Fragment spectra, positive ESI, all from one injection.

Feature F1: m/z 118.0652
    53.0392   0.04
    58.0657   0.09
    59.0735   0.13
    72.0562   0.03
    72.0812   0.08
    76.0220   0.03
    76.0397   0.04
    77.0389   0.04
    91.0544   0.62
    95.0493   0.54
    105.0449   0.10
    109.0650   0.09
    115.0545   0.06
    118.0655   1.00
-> Neutral losses: HCN to 91.0544. Fragments: 91.0544 C7H7+, 77.0389 C6H5+, 53.0392 C4H5+. The ion is C8H8N+. RT = 2.4 min

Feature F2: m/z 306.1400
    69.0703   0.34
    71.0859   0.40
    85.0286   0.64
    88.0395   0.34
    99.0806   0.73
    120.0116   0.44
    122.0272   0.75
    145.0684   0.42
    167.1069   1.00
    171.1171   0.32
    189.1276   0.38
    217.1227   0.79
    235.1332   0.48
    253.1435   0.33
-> By mass alone: 88.0395 C3H6NO2+, 85.0286 C4H5O2+, 71.0859 C5H11+, 69.0703 C5H9+. RT = 2.4 min

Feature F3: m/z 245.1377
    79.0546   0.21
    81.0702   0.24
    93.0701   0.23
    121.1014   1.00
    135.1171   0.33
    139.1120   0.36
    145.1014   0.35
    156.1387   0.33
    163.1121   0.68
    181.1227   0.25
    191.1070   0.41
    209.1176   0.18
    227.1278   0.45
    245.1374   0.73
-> Neutral losses: H2O to 227.1278, 2 H2O to 209.1176, 3 H2O to 191.1070, CH2O2 + H2O to 181.1227. Fragment formulas: 227.1278 C12H19O4+, 191.1070 C12H15O2+, 163.1121 C11H15O+. C12H21O5+; most likely C12H20O5 as [M+H]+. No structure assigned. RT = 2.4 min

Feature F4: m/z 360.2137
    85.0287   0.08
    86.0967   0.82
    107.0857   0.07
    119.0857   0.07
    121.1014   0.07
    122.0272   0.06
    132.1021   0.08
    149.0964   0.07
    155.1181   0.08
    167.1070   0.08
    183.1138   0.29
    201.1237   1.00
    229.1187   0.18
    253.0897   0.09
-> Main product ions: 229.1187 C10H17N2O4+, 201.1237 C9H17N2O3+, 183.1138 C9H15N2O2+, 155.1181 C8H15N2O+, 132.1021 C6H14NO2+, 86.0967 C5H12N+. Tentatively Asp-Ile-Ile, CCC(C)C(NC(=O)C(NC(=O)C(N)CC(=O)O)C(C)CC)C(=O)O or a related isomer (C16H29N3O6, [M+H]+). RT = 2.4 min

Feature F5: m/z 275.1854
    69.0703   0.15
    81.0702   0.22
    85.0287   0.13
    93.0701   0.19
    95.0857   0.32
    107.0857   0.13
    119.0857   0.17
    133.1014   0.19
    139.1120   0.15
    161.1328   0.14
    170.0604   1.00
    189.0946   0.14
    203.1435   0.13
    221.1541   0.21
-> Neutral losses: 3 H2O to 221.1541. Main product ions: 221.1541 C14H21O2+, 95.0857 C7H11+, 93.0701 C7H9+, 81.0702 C6H9+. C14H27O5+; most likely C14H26O5 as [M+H]+. No structure assigned. RT = 2.4 min

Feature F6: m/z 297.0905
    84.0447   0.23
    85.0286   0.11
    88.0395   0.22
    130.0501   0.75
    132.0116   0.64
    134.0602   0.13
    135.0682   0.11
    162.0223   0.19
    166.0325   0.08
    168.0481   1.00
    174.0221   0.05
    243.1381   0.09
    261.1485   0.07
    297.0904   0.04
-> Neutral losses: C5H7NO3 to 168.0481. Ranked ion formulas (unconfirmed): C13H17N2O4S+ (score 0.62, explains 80%). If right, neutral C13H16N2O4S, [M+H]+. Under C13H17N2O4S+: assigned ions: 168.0481 C8H10NOS+, 132.0116 C4H6NO2S+, 130.0501 C5H8NO3+, 84.0447 C4H6NO+. RT = 2.4 min

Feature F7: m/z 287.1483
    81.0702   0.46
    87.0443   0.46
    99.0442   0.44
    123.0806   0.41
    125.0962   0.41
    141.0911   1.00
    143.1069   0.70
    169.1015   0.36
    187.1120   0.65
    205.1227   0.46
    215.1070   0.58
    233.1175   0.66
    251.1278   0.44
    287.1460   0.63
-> Neutral losses: 2 H2O to 251.1278, 3 H2O to 233.1175, C6H10O4 to 141.0911, C6H10O5 to 125.0962. By mass alone: 169.1015 C13H13+, 87.0443 C4H7O2+, 81.0702 C6H9+. Ranked ion formulas (unconfirmed): C14H23O6+ (score 0.69, explains 100%). If right, neutral C14H22O6, [M+H]+. RT = 2.4 min

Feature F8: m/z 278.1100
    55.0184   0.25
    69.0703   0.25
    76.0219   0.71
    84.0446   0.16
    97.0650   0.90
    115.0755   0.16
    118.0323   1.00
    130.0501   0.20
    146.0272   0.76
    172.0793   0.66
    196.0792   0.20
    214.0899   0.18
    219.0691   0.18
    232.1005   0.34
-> By mass alone: 130.0501 C5H8NO3+, 84.0446 C4H6NO+, 69.0703 C5H9+, 55.0184 C3H3O+. Often a marker: 84.0446 (glutamate or glutamine fragment); isomers are possible. RT = 2.5 min

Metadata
Source: Homo sapiens
MS platform: Q Exactive
Preparation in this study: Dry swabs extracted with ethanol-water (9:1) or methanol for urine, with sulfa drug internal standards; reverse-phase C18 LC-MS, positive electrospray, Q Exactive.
Clinical group: healthy
Extract: methanol
Material: urine
Method: C18 positive ESI, Q Exactive
Project: Amerindians UrbanizationGradient
Accession: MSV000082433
